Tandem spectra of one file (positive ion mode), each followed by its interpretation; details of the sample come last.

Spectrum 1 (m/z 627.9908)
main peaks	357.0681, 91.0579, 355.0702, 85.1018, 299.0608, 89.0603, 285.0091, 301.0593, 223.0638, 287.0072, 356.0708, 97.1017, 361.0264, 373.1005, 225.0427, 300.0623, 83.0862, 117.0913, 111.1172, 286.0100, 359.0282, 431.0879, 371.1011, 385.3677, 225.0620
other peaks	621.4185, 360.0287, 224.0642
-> Low-mass fragments fit 117.0913 C6H13O2+, 111.1172 C8H15+, 97.1017 C7H13+, 89.0603 C4H9O2+, 85.1018 C6H13+, 83.0862 C6H11+. Observed at 684 s.

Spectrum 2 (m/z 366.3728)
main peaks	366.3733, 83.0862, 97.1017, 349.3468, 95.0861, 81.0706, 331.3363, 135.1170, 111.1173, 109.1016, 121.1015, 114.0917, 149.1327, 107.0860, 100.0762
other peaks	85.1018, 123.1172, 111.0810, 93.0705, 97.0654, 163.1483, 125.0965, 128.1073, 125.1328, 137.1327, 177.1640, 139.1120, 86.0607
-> Likely formula C24H47NO ([M+H]+, ion C24H48NO+). Class: Fatty Acyls. Estimated probability 0.93. Observed at 687 s.
Peaks:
- 81.0706 = C6H9+
- 83.0862 = C6H11+
- 85.1018 = C6H13+
- 86.0607 = C4H8NO+
- 93.0705 = C7H9+
- 95.0861 = C7H11+
- 97.0654 = C6H9O+
- 97.1017 = C7H13+
- 100.0762 = C5H10NO+
- 107.0860 = C8H11+
- 109.1016 = C8H13+
- 111.0810 = C7H11O+
- 111.1173 = C8H15+
- 114.0917 = C6H12NO+
- 121.1015 = C9H13+
- 123.1172 = C9H15+
- 125.0965 = C8H13O+
- 125.1328 = C9H17+
- 128.1073 = C7H14NO+
- 135.1170 = C10H15+
- 137.1327 = C10H17+
- 139.1120 = C9H15O+
- 149.1327 = C11H17+
- 163.1483 = C12H19+
- 177.1640 = C13H21+
- 331.3363 = C24H43+ loss of H2O + NH3
- 349.3468 = C24H45O+ loss of NH3
- 366.3733 = C24H48NO+ (precursor)

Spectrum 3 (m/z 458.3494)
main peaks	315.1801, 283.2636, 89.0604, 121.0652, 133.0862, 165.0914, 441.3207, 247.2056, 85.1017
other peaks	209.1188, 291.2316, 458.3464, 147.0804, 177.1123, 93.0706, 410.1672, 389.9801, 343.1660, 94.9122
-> [M+NH4]+ of C25H44O6; a weak lead is CCCCCCCCCc1ccc(OCCOCCOCCOCCOCCO)cc1 or something close to it. Class: Benzene and substituted derivatives. Estimated probability 0.51. Observed at 583 s.
Chance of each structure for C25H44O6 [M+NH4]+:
- 0.28 CCCCCCC(C)(C)c1ccc(OCCOCCOCCOCCOCCO)cc1
- 0.14 CCCCCCCCCc1ccc(OCCOCCOCCOCCOCCO)cc1
- 0.58 other
Peaks:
- 85.1017 = C6H13+
- 93.0706 = C7H9+
- 121.0652 = C8H9O+
- 147.0804 = C10H11O+
- 165.0914 = C10H13O2+
- 247.2056 = C17H27O+
- 283.2636 = C18H35O2+
- 315.1801 = C16H27O6+
- 441.3207 = C25H45O6+ loss of NH3
- 458.3464 = C25H48NO6+ (precursor)

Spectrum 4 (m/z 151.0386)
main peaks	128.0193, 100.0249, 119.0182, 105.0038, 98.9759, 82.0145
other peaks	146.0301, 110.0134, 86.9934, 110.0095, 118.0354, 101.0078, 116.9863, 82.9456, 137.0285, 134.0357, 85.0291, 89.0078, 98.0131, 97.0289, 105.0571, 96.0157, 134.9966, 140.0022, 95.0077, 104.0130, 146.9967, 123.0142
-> Composition C8H7O3+; not identified further. Possibly formed in the source. Some main peaks are unassigned, so the spectrum may be mixed. Observed at 18 s.

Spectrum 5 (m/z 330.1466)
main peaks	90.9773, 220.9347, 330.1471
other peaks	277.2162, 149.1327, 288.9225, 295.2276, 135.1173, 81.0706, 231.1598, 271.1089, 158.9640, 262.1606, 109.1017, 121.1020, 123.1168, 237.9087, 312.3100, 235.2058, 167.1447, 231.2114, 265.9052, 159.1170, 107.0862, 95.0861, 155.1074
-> Low-mass fragments fit 149.1327 C11H17+, 135.1173 C10H15+, 81.0706 C6H9+. Observed at 494 s.

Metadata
Sample origin: Mus musculus
Mass spectrometer: Q Exactive
Study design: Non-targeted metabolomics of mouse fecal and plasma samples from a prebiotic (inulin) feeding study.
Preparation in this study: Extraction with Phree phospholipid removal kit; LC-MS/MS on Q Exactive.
Sample: extract: Phree phospholipid removal kit; material: plasma; treatment: inulin prebiotic
Study: Plasma and Fecal Samples
Tags: metabolomics, plasma
MassIVE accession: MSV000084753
